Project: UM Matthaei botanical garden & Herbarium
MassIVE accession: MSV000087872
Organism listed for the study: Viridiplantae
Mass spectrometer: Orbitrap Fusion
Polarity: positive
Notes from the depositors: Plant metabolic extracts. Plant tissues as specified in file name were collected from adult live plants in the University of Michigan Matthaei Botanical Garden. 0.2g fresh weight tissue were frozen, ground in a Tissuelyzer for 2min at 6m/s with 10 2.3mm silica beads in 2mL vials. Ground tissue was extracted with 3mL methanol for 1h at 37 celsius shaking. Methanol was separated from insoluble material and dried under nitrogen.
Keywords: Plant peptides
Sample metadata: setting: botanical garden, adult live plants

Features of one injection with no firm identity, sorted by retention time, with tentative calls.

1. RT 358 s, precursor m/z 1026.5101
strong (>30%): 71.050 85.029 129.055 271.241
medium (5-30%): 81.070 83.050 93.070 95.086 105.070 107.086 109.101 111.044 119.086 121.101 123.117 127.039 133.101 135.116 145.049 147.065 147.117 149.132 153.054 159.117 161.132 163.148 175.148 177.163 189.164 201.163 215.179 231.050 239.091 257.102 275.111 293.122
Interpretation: Tentatively C=CC(C)(CCC=C(C)CCC=C(C)CCC=C(C)COC1OC(COC(=O)CC(=O)O)C(OC2OC(C)C(O)C(O)C2O)C(O)C1O)OC1OC(CO)C(OC2OC(C)C(O)C(O)C2O)C(O)C1O or a related isomer (C47H76O23, [M+NH4]+). Class: Prenol lipids.
Peaks:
- 71.050 C4H7O+
- 81.070 C6H9+
- 83.050 C5H7O+
- 85.029 C4H5O2+
- 93.070 C7H9+
- 95.086 C7H11+
- 105.070 C8H9+
- 107.086 C8H11+
- 109.101 C8H13+
- 111.044 C6H7O2+
- 119.086 C9H11+
- 121.101 C9H13+
- 123.117 C9H15+
- 127.039 C6H7O3+
- 129.055 C6H9O3+
- 133.101 C10H13+
- 135.116 C10H15+
- 145.049 C6H9O4+
- 147.065 C6H11O4+
- 147.117 C11H15+
- 149.132 C11H17+
- 153.054 C8H9O3+
- 159.117 C12H15+
- 161.132 C12H17+
- 163.148 C12H19+
- 175.148 C13H19+
- 177.163 C13H21+
- 189.164 C14H21+
- 201.163 C15H21+
- 215.179 C16H23+
- 231.050 C9H11O7+
- 239.091 C12H15O5+
- 257.102 C12H17O6+
- 271.241 C20H31+
- 293.122 C12H21O8+
Possible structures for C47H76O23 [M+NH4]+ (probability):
- 0.40 C=CC(C)(CCC=C(C)CCC=C(C)CCC=C(C)COC1OC(COC(=O)CC(=O)O)C(OC2OC(C)C(O)C(O)C2O)C(O)C1O)OC1OC(CO)C(OC2OC(C)C(O)C(O)C2O)C(O)C1O
- 0.14 Nicotianoside IV, C=CC(C)(CCC=C(C)CCC=C(C)CCC=C(C)COC1OC(CO)C(OC2OC(C)C(O)C(O)C2O)C(O)C1O)OC1OC(COC(=O)CC(=O)O)C(OC2OC(C)C(O)C(O)C2O)C(O)C1O
- 0.46 other

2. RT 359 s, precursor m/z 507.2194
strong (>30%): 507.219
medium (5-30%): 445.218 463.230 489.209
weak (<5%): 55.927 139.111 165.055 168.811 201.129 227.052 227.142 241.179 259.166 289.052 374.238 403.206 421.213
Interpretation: C24H36NaO10+; most likely C24H36O10 as [M+Na]+. No structure assigned.
Peaks:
- 139.111 C9H15O+
- 165.055 C9H9O3+
- 227.052 C8H12NaO6+
- 227.142 C16H19O+
- 241.179 C14H25O3+
- 289.052 C9H14NaO9+
- 445.218 C23H34NaO7+ (CH2O3 lost)
- 463.230 C23H36NaO8+ (CO2 lost)
- 489.209 C24H34NaO9+ (H2O lost)
- 507.219 C24H36NaO10+ precursor

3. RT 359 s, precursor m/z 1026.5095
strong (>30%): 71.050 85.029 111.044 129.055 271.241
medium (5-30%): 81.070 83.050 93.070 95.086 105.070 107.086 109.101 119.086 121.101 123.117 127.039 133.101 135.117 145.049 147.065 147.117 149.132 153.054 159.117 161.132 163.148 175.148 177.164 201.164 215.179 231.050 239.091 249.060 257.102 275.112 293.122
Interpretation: Tentatively C=CC(C)(CCC=C(C)CCC=C(C)CCC=C(C)COC1OC(COC(=O)CC(=O)O)C(OC2OC(C)C(O)C(O)C2O)C(O)C1O)OC1OC(CO)C(OC2OC(C)C(O)C(O)C2O)C(O)C1O or a related isomer (C47H76O23, [M+NH4]+). Class: Prenol lipids.
Peaks:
- 71.050 C4H7O+
- 81.070 C6H9+
- 83.050 C5H7O+
- 85.029 C4H5O2+
- 93.070 C7H9+
- 95.086 C7H11+
- 105.070 C8H9+
- 107.086 C8H11+
- 109.101 C8H13+
- 111.044 C6H7O2+
- 119.086 C9H11+
- 121.101 C9H13+
- 123.117 C9H15+
- 127.039 C6H7O3+
- 129.055 C6H9O3+
- 133.101 C10H13+
- 135.117 C10H15+
- 145.049 C6H9O4+
- 147.065 C6H11O4+
- 147.117 C11H15+
- 149.132 C11H17+
- 153.054 C8H9O3+
- 159.117 C12H15+
- 161.132 C12H17+
- 163.148 C12H19+
- 175.148 C13H19+
- 177.164 C13H21+
- 201.164 C15H21+
- 215.179 C16H23+
- 231.050 C9H11O7+
- 239.091 C12H15O5+
- 249.060 C9H13O8+
- 257.102 C12H17O6+
- 271.241 C20H31+
- 275.112 C12H19O7+
- 293.122 C12H21O8+
Possible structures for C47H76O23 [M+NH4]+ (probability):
- 0.40 C=CC(C)(CCC=C(C)CCC=C(C)CCC=C(C)COC1OC(COC(=O)CC(=O)O)C(OC2OC(C)C(O)C(O)C2O)C(O)C1O)OC1OC(CO)C(OC2OC(C)C(O)C(O)C2O)C(O)C1O
- 0.14 Nicotianoside IV, C=CC(C)(CCC=C(C)CCC=C(C)CCC=C(C)COC1OC(CO)C(OC2OC(C)C(O)C(O)C2O)C(O)C1O)OC1OC(COC(=O)CC(=O)O)C(OC2OC(C)C(O)C(O)C2O)C(O)C1O
- 0.46 other

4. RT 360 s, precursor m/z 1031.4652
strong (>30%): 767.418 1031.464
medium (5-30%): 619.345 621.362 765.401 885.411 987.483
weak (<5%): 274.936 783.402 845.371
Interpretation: [M+Na]+ of C47H76O23; probably Nicotianoside IV, C=CC(C)(CCC=C(C)CCC=C(C)CCC=C(C)COC1OC(CO)C(OC2OC(C)C(O)C(O)C2O)C(O)C1O)OC1OC(COC(=O)CC(=O)O)C(OC2OC(C)C(O)C(O)C2O)C(O)C1O or a near isomer.
Peaks:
- 619.345 C32H52NaO10+
- 765.401 C38H62NaO14+
- 767.418 C38H64NaO14+
- 783.402 C36H63O18+
- 1031.464 C47H76NaO23+ precursor
Possible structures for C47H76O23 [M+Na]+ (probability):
- 0.30 C=CC(C)(CCC=C(C)CCC=C(C)CCC=C(C)COC1OC(COC(=O)CC(=O)O)C(OC2OC(C)C(O)C(O)C2O)C(O)C1O)OC1OC(CO)C(OC2OC(C)C(O)C(O)C2O)C(O)C1O
- 0.21 Nicotianoside IV, C=CC(C)(CCC=C(C)CCC=C(C)CCC=C(C)COC1OC(CO)C(OC2OC(C)C(O)C(O)C2O)C(O)C1O)OC1OC(COC(=O)CC(=O)O)C(OC2OC(C)C(O)C(O)C2O)C(O)C1O
- 0.49 other

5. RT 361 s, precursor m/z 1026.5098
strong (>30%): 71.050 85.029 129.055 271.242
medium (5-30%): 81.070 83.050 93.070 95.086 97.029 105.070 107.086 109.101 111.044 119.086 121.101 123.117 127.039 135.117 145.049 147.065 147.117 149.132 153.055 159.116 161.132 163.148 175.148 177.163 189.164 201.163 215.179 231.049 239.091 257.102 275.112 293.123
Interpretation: Tentatively C=CC(C)(CCC=C(C)CCC=C(C)CCC=C(C)COC1OC(COC(=O)CC(=O)O)C(OC2OC(C)C(O)C(O)C2O)C(O)C1O)OC1OC(CO)C(OC2OC(C)C(O)C(O)C2O)C(O)C1O or a related isomer (C47H76O23, [M+NH4]+).
Peaks:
- 71.050 C4H7O+
- 81.070 C6H9+
- 83.050 C5H7O+
- 85.029 C4H5O2+
- 93.070 C7H9+
- 95.086 C7H11+
- 97.029 C5H5O2+
- 105.070 C8H9+
- 107.086 C8H11+
- 109.101 C8H13+
- 111.044 C6H7O2+
- 119.086 C9H11+
- 121.101 C9H13+
- 123.117 C9H15+
- 127.039 C6H7O3+
- 129.055 C6H9O3+
- 135.117 C10H15+
- 145.049 C6H9O4+
- 147.065 C6H11O4+
- 147.117 C11H15+
- 149.132 C11H17+
- 153.055 C8H9O3+
- 159.116 C12H15+
- 161.132 C12H17+
- 163.148 C12H19+
- 175.148 C13H19+
- 177.163 C13H21+
- 189.164 C14H21+
- 201.163 C15H21+
- 215.179 C16H23+
- 231.049 C9H11O7+
- 239.091 C12H15O5+
- 257.102 C12H17O6+
- 271.242 C20H31+
- 275.112 C12H19O7+
- 293.123 C12H21O8+
Possible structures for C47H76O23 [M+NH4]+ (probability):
- 0.40 C=CC(C)(CCC=C(C)CCC=C(C)CCC=C(C)COC1OC(COC(=O)CC(=O)O)C(OC2OC(C)C(O)C(O)C2O)C(O)C1O)OC1OC(CO)C(OC2OC(C)C(O)C(O)C2O)C(O)C1O
- 0.14 Nicotianoside IV, C=CC(C)(CCC=C(C)CCC=C(C)CCC=C(C)COC1OC(CO)C(OC2OC(C)C(O)C(O)C2O)C(O)C1O)OC1OC(COC(=O)CC(=O)O)C(OC2OC(C)C(O)C(O)C2O)C(O)C1O
- 0.46 other

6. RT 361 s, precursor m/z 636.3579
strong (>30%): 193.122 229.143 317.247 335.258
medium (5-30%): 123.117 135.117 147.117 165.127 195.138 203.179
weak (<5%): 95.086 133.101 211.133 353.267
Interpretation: C30H54NO13+; most likely C30H50O13 as [M+NH4]+. No structure assigned. This scan alone may not settle the call.
Peaks:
- 95.086 C7H11+
- 123.117 C9H15+
- 133.101 C10H13+
- 135.117 C10H15+
- 147.117 C11H15+
- 165.127 C11H17O+
- 193.122 C12H17O2+
- 195.138 C12H19O2+
- 203.179 C15H23+
- 229.143 C12H21O4+
- 317.247 C21H33O2+
- 335.258 C21H35O3+

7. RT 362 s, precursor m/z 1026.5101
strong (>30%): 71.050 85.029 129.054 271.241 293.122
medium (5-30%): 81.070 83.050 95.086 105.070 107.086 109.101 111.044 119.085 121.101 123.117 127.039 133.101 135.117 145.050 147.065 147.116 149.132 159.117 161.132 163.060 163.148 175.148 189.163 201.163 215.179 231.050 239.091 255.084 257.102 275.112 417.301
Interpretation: Tentatively C=CC(C)(CCC=C(C)CCC=C(C)CCC=C(C)COC1OC(COC(=O)CC(=O)O)C(OC2OC(C)C(O)C(O)C2O)C(O)C1O)OC1OC(CO)C(OC2OC(C)C(O)C(O)C2O)C(O)C1O or a related isomer (C47H76O23, [M+NH4]+). Class: Prenol lipids.
Peaks:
- 71.050 C4H7O+
- 81.070 C6H9+
- 83.050 C5H7O+
- 85.029 C4H5O2+
- 95.086 C7H11+
- 105.070 C8H9+
- 107.086 C8H11+
- 109.101 C8H13+
- 111.044 C6H7O2+
- 119.085 C9H11+
- 121.101 C9H13+
- 123.117 C9H15+
- 127.039 C6H7O3+
- 129.054 C6H9O3+
- 133.101 C10H13+
- 135.117 C10H15+
- 145.050 C6H9O4+
- 147.065 C6H11O4+
- 147.116 C11H15+
- 149.132 C11H17+
- 159.117 C12H15+
- 161.132 C12H17+
- 163.060 C6H11O5+
- 163.148 C12H19+
- 175.148 C13H19+
- 201.163 C15H21+
- 215.179 C16H23+
- 231.050 C9H11O7+
- 239.091 C12H15O5+
- 257.102 C12H17O6+
- 275.112 C12H19O7+
- 293.122 C12H21O8+
- 417.301 C26H41O4+
Possible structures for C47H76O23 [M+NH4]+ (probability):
- 0.40 C=CC(C)(CCC=C(C)CCC=C(C)CCC=C(C)COC1OC(COC(=O)CC(=O)O)C(OC2OC(C)C(O)C(O)C2O)C(O)C1O)OC1OC(CO)C(OC2OC(C)C(O)C(O)C2O)C(O)C1O
- 0.14 Nicotianoside IV, C=CC(C)(CCC=C(C)CCC=C(C)CCC=C(C)COC1OC(CO)C(OC2OC(C)C(O)C(O)C2O)C(O)C1O)OC1OC(COC(=O)CC(=O)O)C(OC2OC(C)C(O)C(O)C2O)C(O)C1O
- 0.46 other

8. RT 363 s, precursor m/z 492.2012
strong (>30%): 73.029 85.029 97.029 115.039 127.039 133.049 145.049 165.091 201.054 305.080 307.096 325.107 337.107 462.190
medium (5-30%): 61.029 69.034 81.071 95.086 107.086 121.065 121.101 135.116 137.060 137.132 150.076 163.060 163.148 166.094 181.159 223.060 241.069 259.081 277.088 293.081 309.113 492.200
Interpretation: Tentatively COc1cc(C2Oc3c(OC)cc(C=CC(=O)NCCc4ccc(O)cc4)cc3C2CO)ccc1O (C28H29NO7, [M+H]+). Class: 2-arylbenzofuran flavonoids. This scan alone may not settle the call.
Peaks:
- 61.029 C2H5O2+
- 69.034 C4H5O+
- 73.029 C3H5O2+
- 81.071 C6H9+
- 85.029 C4H5O2+
- 95.086 C7H11+
- 97.029 C5H5O2+
- 107.086 C8H11+
- 115.039 C5H7O3+
- 121.065 C8H9O+
- 121.101 C9H13+
- 127.039 C6H7O3+
- 133.049 C5H9O4+
- 135.116 C10H15+
- 137.060 C8H9O2+
- 137.132 C10H17+
- 145.049 C6H9O4+
- 150.076 C5H12NO4+
- 163.060 C6H11O5+
- 163.148 C12H19+
- 165.091 C10H13O2+
- 181.159 C12H21O+
- 201.054 C12H9O3+
- 223.060 C11H11O5+
- 259.081 C11H15O7+
- 293.081 C18H13O4+
- 305.080 C19H13O4+
- 307.096 C19H15O4+
- 325.107 C19H17O5+
- 337.107 C20H17O5+
- 462.190 C27H28NO6+ (CH2O lost)
- 492.200 C28H30NO7+ precursor
Possible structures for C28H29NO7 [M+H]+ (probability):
- 0.50 COc1cc(C2Oc3c(OC)cc(C=CC(=O)NCCc4ccc(O)cc4)cc3C2CO)ccc1O
- 0.50 other
